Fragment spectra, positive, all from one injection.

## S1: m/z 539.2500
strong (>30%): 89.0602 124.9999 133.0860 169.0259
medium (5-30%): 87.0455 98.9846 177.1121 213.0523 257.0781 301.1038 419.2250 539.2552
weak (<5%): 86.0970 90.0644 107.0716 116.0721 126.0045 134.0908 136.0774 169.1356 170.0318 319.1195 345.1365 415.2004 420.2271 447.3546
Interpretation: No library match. Formula: undetermined. Small ions: 133.0860 C6H13O3+, 89.0602 C4H9O2+. Commonly read as 133.0860 (polyethylene glycol unit), 89.0602 (polyethylene glycol unit), though other structures fit. Retention 2.0 min.

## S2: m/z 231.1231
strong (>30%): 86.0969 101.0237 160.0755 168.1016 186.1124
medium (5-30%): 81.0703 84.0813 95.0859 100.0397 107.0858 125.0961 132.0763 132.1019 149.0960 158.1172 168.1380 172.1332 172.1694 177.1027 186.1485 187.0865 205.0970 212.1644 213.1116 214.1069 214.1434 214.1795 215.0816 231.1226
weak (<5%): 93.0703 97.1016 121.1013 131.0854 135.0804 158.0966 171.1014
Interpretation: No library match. Formula: undetermined. Small ions: 125.0961 C8H13O+, 107.0858 C8H11+, 101.0237 C4H5O3+, 95.0859 C7H11+, 86.0969 C5H12N+, 84.0813 C5H10N+, 81.0703 C6H9+. Commonly read as 86.0969 (leucine or isoleucine immonium), though other structures fit. Retention 2.0 min.

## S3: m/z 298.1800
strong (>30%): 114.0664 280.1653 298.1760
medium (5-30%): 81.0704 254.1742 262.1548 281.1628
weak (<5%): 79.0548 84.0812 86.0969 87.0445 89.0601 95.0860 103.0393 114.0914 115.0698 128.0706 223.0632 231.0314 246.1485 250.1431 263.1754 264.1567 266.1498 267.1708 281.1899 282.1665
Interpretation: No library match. Formula: undetermined. Small ions: 81.0704 C6H9+. Retention 2.1 min.

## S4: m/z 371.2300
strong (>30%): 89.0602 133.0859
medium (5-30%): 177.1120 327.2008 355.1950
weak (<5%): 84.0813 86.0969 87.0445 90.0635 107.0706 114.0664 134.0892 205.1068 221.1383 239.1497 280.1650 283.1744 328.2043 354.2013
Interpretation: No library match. Ranked ion formulas (unconfirmed): C17H31N4O5+ (score 0.31, explains 73%). Small ions: 89.0602 C4H9O2+. Commonly read as 89.0602 (polyethylene glycol unit), though other structures fit. Retention 2.1 min.

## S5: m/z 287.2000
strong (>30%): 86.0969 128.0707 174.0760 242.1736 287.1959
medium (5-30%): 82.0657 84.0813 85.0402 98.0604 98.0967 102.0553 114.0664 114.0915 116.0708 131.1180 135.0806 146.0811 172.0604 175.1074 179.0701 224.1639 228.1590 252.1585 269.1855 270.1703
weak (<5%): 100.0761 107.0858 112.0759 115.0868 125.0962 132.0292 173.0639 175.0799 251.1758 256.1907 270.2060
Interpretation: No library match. Formula: undetermined. Small ions: 135.0806 C9H11O+, 98.0967 C6H12N+, 86.0969 C5H12N+, 85.0402 C3H5N2O+, 84.0813 C5H10N+, 82.0657 C5H8N+. Commonly read as 86.0969 (leucine or isoleucine immonium), though other structures fit. Retention 2.1 min.

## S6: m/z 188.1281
strong (>30%): 125.0961 [C8H13O+] 170.1173 [C9H16NO2+]
medium (5-30%): 79.0547 [C6H7+] 83.0860 [C6H11+] 97.1015 [C7H13+] 107.0858 [C8H11+] 124.1121 [C8H14N+] 135.0803 [C9H11O+] 142.1225 [C8H16NO+] 152.1068 [C9H14NO+] 153.0908 [C9H13O2+] 171.1207
weak (<5%): 81.0704 86.0605 93.0702 [C7H9+] 98.1048 100.1124 108.0890 109.1013 126.0994 136.0837 143.1259 154.0942 171.1015
Interpretation: Tentatively 9-amino-9-oxononanoic acid, NC(=O)CCCCCCCC(=O)O (C9H17NO3, [M+H]+). Likely class: Fatty Acyls. Confidence 0.53. Retention 2.1 min.
Chance of each structure for C9H17NO3 [M+H]+: 9-amino-9-oxononanoic acid, NC(=O)CCCCCCCC(=O)O 53%; 8-amino-7-oxononanoic acid, CC(N)C(=O)CCCCCC(=O)O 7%; 8-amino-2-methyl-8-oxooctanoic acid, CC(CCCCCC(N)=O)C(=O)O 5%; something else 35%

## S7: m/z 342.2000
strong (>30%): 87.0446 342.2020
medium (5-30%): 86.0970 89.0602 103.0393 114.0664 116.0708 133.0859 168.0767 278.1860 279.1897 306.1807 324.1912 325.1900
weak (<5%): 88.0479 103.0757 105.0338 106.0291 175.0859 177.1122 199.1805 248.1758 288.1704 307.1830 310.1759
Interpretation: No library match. Formula: undetermined. Precursor loses H2O to 324.1912, 2 H2O to 306.1807, CH2O2 + H2O to 278.1860. Small ions: 116.0708 C5H10NO2+, 114.0664 C4H8N3O+, 103.0393 C4H7O3+, 89.0602 C4H9O2+, 87.0446 C4H7O2+, 86.0970 C5H12N+. Commonly read as 89.0602 (polyethylene glycol unit), though other structures fit. Retention 2.1 min.

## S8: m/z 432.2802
strong (>30%): 89.0602 [C4H9O2+] 133.0859 [C6H13O3+]
medium (5-30%): 134.0893 177.1120 [C8H17O4+] 415.2531 [C18H39O10+] 416.2568
weak (<5%): 87.0446 [C4H7O2+] 90.0634 131.0703 221.1381 [C10H21O5+] 327.2014
Interpretation: Likely Nonaethylene glycol, OCCOCCOCCOCCOCCOCCOCCOCCOCCO (C18H38O10, [M+NH4]+). Confidence 0.88. Retention 2.2 min.
Chance of each structure for C18H38O10 [M+NH4]+: Nonaethylene glycol, OCCOCCOCCOCCOCCOCCOCCOCCOCCO 88%; something else 12%

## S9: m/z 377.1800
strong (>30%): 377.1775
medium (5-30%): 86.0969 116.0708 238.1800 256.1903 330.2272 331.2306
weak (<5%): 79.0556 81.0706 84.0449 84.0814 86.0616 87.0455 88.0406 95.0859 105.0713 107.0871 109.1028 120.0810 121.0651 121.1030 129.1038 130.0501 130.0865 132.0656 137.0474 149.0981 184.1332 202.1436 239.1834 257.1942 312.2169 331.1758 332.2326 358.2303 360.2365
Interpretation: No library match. Formula: undetermined. Small ions: 132.0656 C5H10NO3+, 130.0865 C6H12NO2+, 130.0501 C5H8NO3+, 121.0651 C8H9O+, 120.0810 C8H10N+, 116.0708 C5H10NO2+, 95.0859 C7H11+, 86.0969 C5H12N+, 84.0814 C5H10N+, 84.0449 C4H6NO+, 81.0706 C6H9+. Commonly read as 120.0810 (phenylalanine immonium), 86.0969 (leucine or isoleucine immonium), though other structures fit. Retention 2.2 min.

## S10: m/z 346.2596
strong (>30%): 86.0969 [C5H12N+] 225.1482 252.1954 [C15H26NO2+] 270.2059 [C15H28NO3+] 328.2478 [C18H34NO4+]
medium (5-30%): 95.0495 [C6H7O+] 116.0708 [C5H10NO2+] 182.1538 [C11H20NO+] 184.1331 [C10H18NO2+] 187.1439 207.1379 215.1389 226.1519 242.1748 [C13H24NO3+] 253.1989 268.2266 [C16H30NO2+] 271.2092 292.2265 [C18H30NO2+] 310.2375 [C18H32NO3+] 311.2408 329.2506 346.2620 [C18H36NO5+ (precursor)]
weak (<5%): 81.0704 84.0813 86.0605 87.1002 95.0860 100.0762 132.1019 139.1117 142.1226 149.0961 172.1330 200.1645 224.1642 233.1494
Interpretation: Likely formula C18H35NO5 ([M+H]+, ion C18H36NO5+). A better scan would help confirm this. Confidence 0.73. Retention 2.3 min.

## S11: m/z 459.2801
strong (>30%): 89.0602 [C4H9O2+] 133.0860 [C6H13O3+]
medium (5-30%): 86.0970 87.0446 [C4H7O2+] 90.0635 177.1121 [C8H17O4+]
weak (<5%): 99.0445 107.0706 131.0703 134.0893 287.0824 305.0901 368.2175 459.2772 [C20H43O11+ (precursor)]
Interpretation: Likely decaethylene glycol, OCCOCCOCCOCCOCCOCCOCCOCCOCCOCCO (C20H42O11, [M+H]+). Confidence 0.90. Retention 2.3 min.
Chance of each structure for C20H42O11 [M+H]+: decaethylene glycol, OCCOCCOCCOCCOCCOCCOCCOCCOCCOCCO 90%; something else 10%

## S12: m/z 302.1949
strong (>30%): 86.0969 [C5H12N+] 256.1904 [C14H26NO3+] 302.1954 [C15H28NO5+ (precursor)]
medium (5-30%): 88.0397 [C3H6NO2+] 143.1178 238.1799 [C14H24NO2+] 257.1937
weak (<5%): 81.0704 84.0449 84.0813 95.0859 98.0604 100.0761 102.0553 109.1015 [C8H13+] 116.0708 121.1013 130.0500 132.1019 [C6H14NO2+] 144.1020 148.0604 152.1068 156.1018 171.1125 182.1166 189.1236 239.1835 284.1881
Interpretation: Ion formula probably C15H28NO5+. A better scan would help confirm this. Confidence 0.60. Retention 2.3 min.

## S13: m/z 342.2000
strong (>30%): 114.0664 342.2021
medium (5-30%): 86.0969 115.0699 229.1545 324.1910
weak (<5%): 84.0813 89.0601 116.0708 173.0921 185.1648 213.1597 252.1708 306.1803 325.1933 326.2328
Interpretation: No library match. Ranked ion formulas (unconfirmed): C14H29N3NaO5+ (score 0.14, explains 82%). Precursor loses H2O to 324.1910. Small ions: 114.0664 C4H8N3O+, 86.0969 C5H12N+. Retention 2.3 min.

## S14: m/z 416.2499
strong (>30%): 86.0969 89.0602 [C4H9O2+] 114.0664 133.0860 [C6H13O3+]
medium (5-30%): 84.0814 87.0446 [C4H7O2+] 90.0645 116.0708 129.1026 131.0705 [C6H11O3+] 134.0893 177.1120 [C8H17O4+] 355.2226 371.2345 416.2459 [C17H38NO10+ (precursor)]
weak (<5%): 84.0458 95.0869 100.0771 102.0566 107.0708 112.0772 132.1020 143.1198 175.0990 184.1362 189.1268 201.1243 205.1100 253.1951 281.1854 297.1813 299.1968 325.1810 373.2389 398.2350 399.2267
Interpretation: Ion formula probably C17H38NO10+. A better scan would help confirm this. Confidence 0.73. Retention 2.4 min.

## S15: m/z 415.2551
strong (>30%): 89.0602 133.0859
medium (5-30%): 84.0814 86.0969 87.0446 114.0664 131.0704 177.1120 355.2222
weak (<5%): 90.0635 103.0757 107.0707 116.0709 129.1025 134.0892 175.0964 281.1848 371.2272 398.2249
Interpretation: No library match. Ranked ion formulas (unconfirmed): C19H35N4O6+ (score 0.80, explains 85%). If right, neutral C19H34N4O6, [M+H]+. If C19H35N4O6+: peaks explained: 355.2222 C18H31N2O5+, 177.1120 C8H17O4+, 133.0859 C6H13O3+, 131.0704 C6H11O3+, 114.0664 C4H8N3O+, 89.0602 C4H9O2+, 87.0446 C4H7O2+, 86.0969 C5H12N+, 84.0814 C5H10N+. Retention 2.4 min.

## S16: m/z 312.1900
strong (>30%): 114.0664 [C4H8N3O+] 280.1653 [C14H22N3O3+] 312.1924 [C15H26N3O4+ (precursor)]
medium (5-30%): 107.0858 [C8H11+] 121.1013 149.0960 [C10H13O+] 262.1548 [C14H20N3O2+] 281.1680 294.1808 [C15H24N3O3+] 295.2057 296.1844
weak (<5%): 84.0813 86.0969 89.0602 93.0703 131.0854 199.1328 [C11H19O3+] 263.1578 276.1713 277.1927 278.1742 293.1496 293.1858
Interpretation: Ion formula probably C15H26N3O4+. Confidence 0.81. Retention 2.4 min.

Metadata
Organism: Homo sapiens
Instrument: Q Exactive
Study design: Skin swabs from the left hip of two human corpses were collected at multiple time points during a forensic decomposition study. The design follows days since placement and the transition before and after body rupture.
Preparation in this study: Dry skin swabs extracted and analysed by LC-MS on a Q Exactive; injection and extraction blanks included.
Material: skin swab, left hip (dry swab)
Time: 18 days since placement
Clinical group: post rupture
Project: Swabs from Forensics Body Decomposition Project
Keywords: Corpse, Swab, Decomposition
Accession: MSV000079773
